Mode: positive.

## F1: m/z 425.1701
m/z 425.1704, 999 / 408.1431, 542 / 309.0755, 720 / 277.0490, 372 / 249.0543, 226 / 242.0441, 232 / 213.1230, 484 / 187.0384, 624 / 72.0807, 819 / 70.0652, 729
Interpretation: Likely formula C23H24N2O6 ([M+H]+, ion C23H25N2O6+). Eluted at 228 s.
Peaks:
m/z 70.0652 C4H8N+
m/z 72.0807 C4H10N+
m/z 187.0384 C11H7O3+
m/z 213.1230 C10H17N2O3+
m/z 242.0441 C13H8NO4+
m/z 249.0543 C16H9O3+
m/z 277.0490 C17H9O4+
m/z 309.0755 C18H13O5+
m/z 408.1431 C23H22NO6+
m/z 425.1704 precursor

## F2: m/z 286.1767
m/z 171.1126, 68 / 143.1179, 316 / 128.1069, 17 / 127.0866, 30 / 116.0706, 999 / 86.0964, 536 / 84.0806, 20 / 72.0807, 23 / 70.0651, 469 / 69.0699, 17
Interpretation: Tentatively Ala-Val-Pro, CC(N)C(=O)NC(C(=O)N1CCCC1C(=O)O)C(C)C or a related isomer (C13H23N3O4, [M+H]+). Class: Carboxylic acids and derivatives. Eluted at 211 s.
Peaks:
m/z 70.0651 C4H8N+
m/z 86.0964 C5H12N+
m/z 116.0706 C5H10NO2+
m/z 143.1179 C7H15N2O+
m/z 171.1126 C8H15N2O2+
Structure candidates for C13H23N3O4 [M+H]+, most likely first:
50% Ala-Val-Pro, CC(N)C(=O)NC(C(=O)N1CCCC1C(=O)O)C(C)C
4% Val-Ala-Pro, CC(NC(=O)C(N)C(C)C)C(=O)N1CCCC1C(=O)O
4% CC(C)CC(N)C(=O)NCC(=O)N1CCCC1C(=O)O
42% other

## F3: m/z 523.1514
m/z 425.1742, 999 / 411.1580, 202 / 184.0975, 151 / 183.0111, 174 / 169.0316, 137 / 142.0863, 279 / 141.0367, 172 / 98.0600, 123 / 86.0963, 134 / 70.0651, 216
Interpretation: Precursor loses H3PO4 to 425.1742. Low-mass fragments fit 142.0863 C7H12NO2+, 98.0600 C5H8NO+, 86.0963 C5H12N+, 70.0651 C4H8N+. Often a marker: 70.0651 (proline immonium); isomers are possible. Eluted at 244 s.

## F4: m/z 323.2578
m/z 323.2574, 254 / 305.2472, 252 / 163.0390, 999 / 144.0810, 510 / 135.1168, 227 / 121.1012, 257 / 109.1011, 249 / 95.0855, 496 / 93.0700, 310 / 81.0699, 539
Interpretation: Composition C20H35O3+; not identified further. Eluted at 306 s.
Peaks:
m/z 81.0699 C6H9+
m/z 93.0700 C7H9+
m/z 95.0855 C7H11+
m/z 109.1011 C8H13+
m/z 121.1012 C9H13+
m/z 135.1168 C10H15+
m/z 305.2472 C20H33O2+
m/z 323.2574 precursor

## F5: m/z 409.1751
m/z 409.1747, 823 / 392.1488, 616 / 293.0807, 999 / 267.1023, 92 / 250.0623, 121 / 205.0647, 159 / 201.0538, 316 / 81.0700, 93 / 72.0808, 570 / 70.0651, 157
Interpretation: Tentative composition C23H25N2O5+. Eluted at 265 s.
Peaks:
m/z 70.0651 C4H8N+
m/z 72.0808 C4H10N+
m/z 81.0700 C6H9+
m/z 201.0538 C12H9O3+
m/z 205.0647 C15H9O+
m/z 250.0623 C16H10O3+•
m/z 267.1023 C17H15O3+
m/z 293.0807 C18H13O4+
m/z 392.1488 C23H22NO5+
m/z 409.1747 precursor

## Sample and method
Organism or sample type: Mus musculus
MS platform: Q Exactive
Study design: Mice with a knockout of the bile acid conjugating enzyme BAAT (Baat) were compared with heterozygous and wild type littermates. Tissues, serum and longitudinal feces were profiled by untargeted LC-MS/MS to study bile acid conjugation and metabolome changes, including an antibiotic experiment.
Material: feces
Genotype: heterozygous Baat knockout
Extract: 70% methanol
Dataset: BAAT knockout mouse metabolome
MassIVE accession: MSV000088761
